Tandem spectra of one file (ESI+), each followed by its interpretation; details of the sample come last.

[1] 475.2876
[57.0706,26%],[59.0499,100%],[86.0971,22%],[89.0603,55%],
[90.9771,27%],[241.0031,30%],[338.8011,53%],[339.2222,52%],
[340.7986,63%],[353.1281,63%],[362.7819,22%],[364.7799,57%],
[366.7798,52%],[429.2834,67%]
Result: Precursor loses CH2O2 to 429.2834. Low-mass fragments fit 89.0603 C4H9O2+, 86.0971 C5H12N+. Often a marker: 89.0603 (polyethylene glycol unit), 86.0971 (leucine or isoleucine immonium); isomers are possible. tR 37.4 min.

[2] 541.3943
[57.0341,9%] C3H5O+,[59.0499,100%] C3H7O+,[71.0863,3%],[85.1014,3%],
[89.0601,15%] C4H9O2+,[90.9771,3%],[101.0602,17%] C5H9O2+,[115.0755,3%],
[117.0913,17%] C6H13O2+,[133.0863,6%] C6H13O3+,[274.9516,3%]
Result: [M+H]+ of C27H56O10; best candidate, uncertain: PPG (9), CC(O)COC(C)COC(C)COC(C)COC(C)COC(C)COC(C)COC(C)COC(C)CO. Likely class: Organooxygen compounds. tR 37.4 min.
Chance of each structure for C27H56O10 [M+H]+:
  PPG (9), CC(O)COC(C)COC(C)COC(C)COC(C)COC(C)COC(C)COC(C)COC(C)CO 0.62
  not listed 0.38

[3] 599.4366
[57.0343,6%] C3H5O+,[59.0500,100%] C3H7O+,[89.0601,7%] C4H9O2+,[90.9769,6%],
[101.0602,25%] C5H9O2+,[117.0910,20%] C6H13O2+,[362.7825,4%],[364.1181,3%],
[461.8880,3%]
Result: Tentatively CC(O)COC(C)COC(C)COC(C)COC(C)COCC(C)OCC(C)OCC(C)OCC(C)OCC(C)O or a related isomer (C30H62O11, [M+H]+). Likely class: Organooxygen compounds. tR 37.5 min.
Chance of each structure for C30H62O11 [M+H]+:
  PPG (10), CC(O)COC(C)COC(C)COC(C)COC(C)COC(C)COC(C)COC(C)COC(C)COC(C)CO 0.30
  CC(O)COC(C)COC(C)COC(C)COC(C)COCC(C)OCC(C)OCC(C)OCC(C)OCC(C)O 0.13
  not listed 0.57

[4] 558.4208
[57.0342,4%] C3H5O+,[59.0500,100%] C3H7O+,[66.9633,19%],[117.0913,29%] C6H13O2+,
[175.1332,4%],[222.9355,3%],[251.9632,4%],[362.7830,4%],
[371.1914,4%],[373.1911,3%],[495.1871,3%],[497.1986,3%]
Result: [M+NH4]+ of C27H56O10; best candidate, uncertain: PPG (9), CC(O)COC(C)COC(C)COC(C)COC(C)COC(C)COC(C)COC(C)COC(C)CO. Likely class: Organooxygen compounds. tR 37.6 min.
Chance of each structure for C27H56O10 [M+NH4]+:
  PPG (9), CC(O)COC(C)COC(C)COC(C)COC(C)COC(C)COC(C)COC(C)COC(C)CO 0.57
  not listed 0.43

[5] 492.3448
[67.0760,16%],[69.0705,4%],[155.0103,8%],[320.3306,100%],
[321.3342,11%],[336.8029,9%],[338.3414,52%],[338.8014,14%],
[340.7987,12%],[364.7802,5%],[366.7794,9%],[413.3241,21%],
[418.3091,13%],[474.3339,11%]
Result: The ion is C25H51NO6P+. tR 37.3 min.

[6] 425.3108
[57.0343,8%] C3H5O+,[57.0708,6%] C4H9+,[59.0499,100%] C3H7O+,[71.0863,4%] C5H11+,
[101.0601,14%] C5H9O2+,[117.0913,21%] C6H13O2+,[266.2483,3%],[365.1926,6%],
[411.2590,8%]
Result: Likely PPG (7), CC(O)COC(C)COC(C)COC(C)COC(C)COC(C)COC(C)CO (C21H44O8, [M+H]+). Likely class: Organooxygen compounds. tR 37.6 min.
Chance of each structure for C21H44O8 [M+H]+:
  PPG (7), CC(O)COC(C)COC(C)COC(C)COC(C)COC(C)COC(C)CO 0.70
  not listed 0.30

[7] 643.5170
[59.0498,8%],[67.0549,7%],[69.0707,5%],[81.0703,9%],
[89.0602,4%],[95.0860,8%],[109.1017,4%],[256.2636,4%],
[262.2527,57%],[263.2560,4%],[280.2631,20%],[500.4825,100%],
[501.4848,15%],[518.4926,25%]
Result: The ion is C36H72N2O5P+. tR 37.6 min.

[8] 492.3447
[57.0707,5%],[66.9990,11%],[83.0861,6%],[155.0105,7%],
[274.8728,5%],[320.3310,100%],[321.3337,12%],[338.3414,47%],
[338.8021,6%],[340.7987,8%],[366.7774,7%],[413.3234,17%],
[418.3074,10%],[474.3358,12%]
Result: The ion is C25H51NO6P+. tR 37.4 min.

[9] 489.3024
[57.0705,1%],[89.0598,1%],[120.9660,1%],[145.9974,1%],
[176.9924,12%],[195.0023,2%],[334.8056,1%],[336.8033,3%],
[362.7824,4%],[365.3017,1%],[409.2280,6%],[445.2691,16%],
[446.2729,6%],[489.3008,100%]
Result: Low-mass fragments fit 89.0598 C4H9O2+, 57.0705 C4H9+. tR 37.5 min.

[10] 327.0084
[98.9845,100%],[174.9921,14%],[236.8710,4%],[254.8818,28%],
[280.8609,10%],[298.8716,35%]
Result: Ion formula probably C9H19Cl3O4P+. Likely class: Organic phosphoric acids and derivatives. tR 37.5 min.
Chance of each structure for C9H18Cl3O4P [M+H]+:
  Tris(1-chloro-2-propyl)phosphate, CC(CCl)OP(=O)(OC(C)CCl)OC(C)CCl 0.22
  not listed 0.78

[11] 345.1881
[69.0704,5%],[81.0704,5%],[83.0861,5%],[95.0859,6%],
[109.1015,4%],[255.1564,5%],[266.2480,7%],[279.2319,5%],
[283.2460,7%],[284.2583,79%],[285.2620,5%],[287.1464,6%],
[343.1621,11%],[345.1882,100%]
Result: Low-mass fragments fit 109.1015 C8H13+, 95.0859 C7H11+, 83.0861 C6H11+, 81.0704 C6H9+, 69.0704 C5H9+. tR 37.4 min.

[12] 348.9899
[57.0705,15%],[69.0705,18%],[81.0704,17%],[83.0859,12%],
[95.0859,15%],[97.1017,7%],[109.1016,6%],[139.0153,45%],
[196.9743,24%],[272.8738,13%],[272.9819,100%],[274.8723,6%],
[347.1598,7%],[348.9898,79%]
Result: The ion is C9H18Cl3NaO4P+. tR 37.5 min.

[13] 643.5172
[59.0500,8%] C3H7O+,[66.9365,7%],[67.0549,7%] C5H7+,[69.0704,5%] C5H9+,
[81.0704,6%] C6H9+,[89.0600,4%],[95.0859,9%] C7H11+,[256.2637,4%] C16H34NO+,
[262.2528,58%],[280.2632,19%],[500.4828,100%] C34H62NO+ loss of C2H10NO4P,[501.4849,13%],
[518.4933,25%] C34H64NO2+ loss of C2H8NO3P,[519.4952,5%]
Result: Tentatively CCCCCCCCCC=CCCC=CC(O)C(COP(=O)(O)CCN)NC(=O)CCCCCCCCCCCCCCC or a related isomer (C36H71N2O5P, [M+H]+). tR 37.4 min.
Chance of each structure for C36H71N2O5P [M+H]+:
  CCCCCCCCCC=CCCC=CC(O)C(COP(=O)(O)CCN)NC(=O)CCCCCCCCCCCCCCC 0.38
  not listed 0.62

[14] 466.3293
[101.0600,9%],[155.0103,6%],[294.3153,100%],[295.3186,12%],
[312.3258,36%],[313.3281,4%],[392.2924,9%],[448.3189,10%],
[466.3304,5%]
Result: The ion is C23H49NO6P+. tR 37.4 min.

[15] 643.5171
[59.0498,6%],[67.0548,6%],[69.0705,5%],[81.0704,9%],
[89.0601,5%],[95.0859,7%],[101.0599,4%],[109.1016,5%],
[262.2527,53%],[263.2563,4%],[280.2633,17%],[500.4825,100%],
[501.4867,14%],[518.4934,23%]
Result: The ion is C36H72N2O5P+. tR 37.5 min.

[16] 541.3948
[57.0343,10%] C3H5O+,[57.0707,3%],[59.0499,100%] C3H7O+,[89.0602,13%] C4H9O2+,
[90.9774,8%],[101.0600,26%] C5H9O2+,[117.0911,24%] C6H13O2+,[133.0863,7%] C6H13O3+,
[274.9547,4%]
Result: [M+H]+ of C27H56O10; best candidate, uncertain: PPG (9), CC(O)COC(C)COC(C)COC(C)COC(C)COC(C)COC(C)COC(C)COC(C)CO. tR 37.5 min.
Chance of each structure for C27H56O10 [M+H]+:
  PPG (9), CC(O)COC(C)COC(C)COC(C)COC(C)COC(C)COC(C)COC(C)COC(C)CO 0.63
  not listed 0.37

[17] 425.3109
[57.0343,9%] C3H5O+,[57.0707,5%] C4H9+,[59.0499,100%] C3H7O+,[71.0861,4%] C5H11+,
[89.0601,4%],[101.0601,18%] C5H9O2+,[115.0757,4%],[117.0913,24%] C6H13O2+,
[266.2481,4%],[365.1935,8%],[411.2594,7%]
Result: Likely PPG (7), CC(O)COC(C)COC(C)COC(C)COC(C)COC(C)COC(C)CO (C21H44O8, [M+H]+). Likely class: Organooxygen compounds. tR 37.5 min.
Chance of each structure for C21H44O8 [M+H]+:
  PPG (7), CC(O)COC(C)COC(C)COC(C)COC(C)COC(C)COC(C)CO 0.70
  not listed 0.30

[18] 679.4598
[52.9940,1%],[59.0500,5%] C3H7O+,[87.0445,2%] C4H7O2+,[87.8813,1%],
[89.0604,2%] C4H9O2+ from *COC(C)CO,[90.9771,2%],[304.0043,1%],[350.9853,2%],
[606.7742,1%],[679.4606,100%] C33H68NaO12+ precursor
Result: Likely PPG (11), CC(O)COC(C)COC(C)COC(C)COC(C)COC(C)COC(C)COC(C)COC(C)COC(C)COC(C)CO (C33H68O12, [M+Na]+). This ion alone may not settle the call. tR 37.6 min.

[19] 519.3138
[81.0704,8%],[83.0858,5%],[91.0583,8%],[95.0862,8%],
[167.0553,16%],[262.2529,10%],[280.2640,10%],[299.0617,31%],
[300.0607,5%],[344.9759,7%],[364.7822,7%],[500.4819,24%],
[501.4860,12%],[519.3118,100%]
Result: Reads as siloxane background ion. This scan alone may not settle the call. tR 37.4 min.

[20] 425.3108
[57.0344,9%] C3H5O+,[57.0707,5%] C4H9+,[59.0500,100%] C3H7O+,[69.0706,3%],
[71.0863,4%] C5H11+,[89.0604,3%],[101.0601,15%] C5H9O2+,[115.0758,3%],
[117.0913,19%] C6H13O2+,[266.2487,5%],[365.1928,6%],[411.2576,6%]
Result: Likely PPG (7), CC(O)COC(C)COC(C)COC(C)COC(C)COC(C)COC(C)CO (C21H44O8, [M+H]+). tR 37.4 min.
Chance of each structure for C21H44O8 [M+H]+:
  PPG (7), CC(O)COC(C)COC(C)COC(C)COC(C)COC(C)COC(C)CO 0.71
  not listed 0.29

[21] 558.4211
[57.0343,7%] C3H5O+,[59.0500,100%] C3H7O+,[89.0603,3%],[117.0914,34%] C6H13O2+,
[175.1335,7%] C9H19O3+,[222.9359,8%],[371.1919,7%],[373.1907,7%],
[499.3162,3%]
Result: Likely PPG (9), CC(O)COC(C)COC(C)COC(C)COC(C)COC(C)COC(C)COC(C)COC(C)CO (C27H56O10, [M+NH4]+). tR 37.5 min.
Chance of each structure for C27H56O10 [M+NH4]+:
  PPG (9), CC(O)COC(C)COC(C)COC(C)COC(C)COC(C)COC(C)COC(C)COC(C)CO 0.85
  not listed 0.15

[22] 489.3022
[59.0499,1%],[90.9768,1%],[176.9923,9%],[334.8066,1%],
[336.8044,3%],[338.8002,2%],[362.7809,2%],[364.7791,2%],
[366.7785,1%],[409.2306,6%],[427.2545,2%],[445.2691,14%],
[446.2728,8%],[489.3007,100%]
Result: Low-mass fragments fit 59.0499 C3H7O+. tR 37.4 min.

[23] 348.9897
[57.0707,23%] C4H9+,[67.0549,7%] C5H7+,[69.0704,19%] C5H9+,[71.0860,13%] C5H11+,
[81.0703,14%] C6H9+,[83.0860,21%] C6H11+,[95.0858,6%] C7H11+,[97.1013,14%] C7H13+,
[139.0154,41%],[196.9736,22%],[272.8740,13%],[272.9820,100%] C6H13Cl2NaO4P+ loss of C3H5Cl,
[347.1622,15%],[348.9896,73%] C9H18Cl3NaO4P+ precursor
Result: Likely Tris(1-chloro-2-propyl)phosphate, CC(CCl)OP(=O)(OC(C)CCl)OC(C)CCl or a close isomer (C9H18Cl3O4P, [M+Na]+). Likely class: Organic phosphoric acids and derivatives. tR 37.6 min.
Chance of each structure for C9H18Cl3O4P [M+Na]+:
  Tris(1-chloro-2-propyl)phosphate, CC(CCl)OP(=O)(OC(C)CCl)OC(C)CCl 0.29
  Tris(3-chloropropyl) phosphate, O=P(OCCCCl)(OCCCCl)OCCCCl 0.05
  bis(1-chloropropan-2-yl) 2-chloropropyl phosphate, CC(Cl)COP(=O)(OC(C)CCl)OC(C)CCl 0.04
  Tris(2-chloropropyl) phosphate, CC(Cl)COP(=O)(OCC(C)Cl)OCC(C)Cl 0.03
  not listed 0.59

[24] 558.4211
[57.0342,5%] C3H5O+,[57.0707,3%],[59.0500,100%] C3H7O+,[117.0911,30%] C6H13O2+,
[362.7832,4%],[371.1920,5%],[372.1953,4%],[499.3152,4%]
Result: [M+NH4]+ of C27H56O10; best candidate, uncertain: PPG (9), CC(O)COC(C)COC(C)COC(C)COC(C)COC(C)COC(C)COC(C)COC(C)CO. Likely class: Organooxygen compounds. tR 37.4 min.
Chance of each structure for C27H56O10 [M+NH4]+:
  PPG (9), CC(O)COC(C)COC(C)COC(C)COC(C)COC(C)COC(C)COC(C)COC(C)CO 0.58
  not listed 0.42

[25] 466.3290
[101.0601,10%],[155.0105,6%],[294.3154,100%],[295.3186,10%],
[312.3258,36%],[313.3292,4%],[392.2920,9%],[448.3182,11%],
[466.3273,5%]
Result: The ion is C23H49NO6P+. tR 37.5 min.

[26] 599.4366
[57.0342,9%] C3H5O+,[59.0499,100%] C3H7O+,[81.0703,4%] C6H9+,[89.0602,10%] C4H9O2+,
[90.9769,3%],[101.0603,21%] C5H9O2+,[117.0913,23%] C6H13O2+,[493.2051,3%]
Result: Tentatively CC(O)COC(C)COC(C)COC(C)COC(C)COCC(C)OCC(C)OCC(C)OCC(C)OCC(C)O or a related isomer (C30H62O11, [M+H]+). tR 37.4 min.
Chance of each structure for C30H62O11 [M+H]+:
  PPG (10), CC(O)COC(C)COC(C)COC(C)COC(C)COC(C)COC(C)COC(C)COC(C)COC(C)CO 0.30
  CC(O)COC(C)COC(C)COC(C)COC(C)COCC(C)OCC(C)OCC(C)OCC(C)OCC(C)O 0.13
  not listed 0.57

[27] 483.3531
[57.0343,10%] C3H5O+,[57.0706,5%] C4H9+,[59.0499,100%] C3H7O+,[89.0603,9%] C4H9O2+,
[90.9772,5%],[101.0601,18%] C5H9O2+,[115.0759,3%],[117.0914,24%] C6H13O2+,
[133.0858,6%] C6H13O3+,[311.2587,5%]
Result: Likely PPG (8), CC(O)COC(C)COC(C)COC(C)COC(C)COC(C)COC(C)COC(C)CO or a close isomer (C24H50O9, [M+H]+). tR 37.5 min.
Chance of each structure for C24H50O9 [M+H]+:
  PPG (8), CC(O)COC(C)COC(C)COC(C)COC(C)COC(C)COC(C)COC(C)CO 0.23
  CC(O)COC(C)COC(C)COC(C)COCC(C)OCC(C)OCC(C)OCC(C)O 0.13
  not listed 0.64

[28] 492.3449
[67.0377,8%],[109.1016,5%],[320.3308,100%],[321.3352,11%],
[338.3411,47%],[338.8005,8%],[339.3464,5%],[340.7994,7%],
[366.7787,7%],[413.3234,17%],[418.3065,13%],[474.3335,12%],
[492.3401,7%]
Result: The ion is C25H51NO6P+. tR 37.5 min.

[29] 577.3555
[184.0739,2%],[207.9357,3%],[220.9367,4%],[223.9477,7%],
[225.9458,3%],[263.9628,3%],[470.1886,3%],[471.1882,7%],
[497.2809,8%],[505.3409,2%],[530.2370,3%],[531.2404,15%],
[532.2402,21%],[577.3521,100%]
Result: No confident match or formula. tR 37.6 min.

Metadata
Organism or sample type: Vulcanidas insolatus
Acquired on: Q Exactive
Preparation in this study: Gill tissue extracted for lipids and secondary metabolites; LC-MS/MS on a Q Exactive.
Material: gill tissue
Data set: Bathymodiolus comp
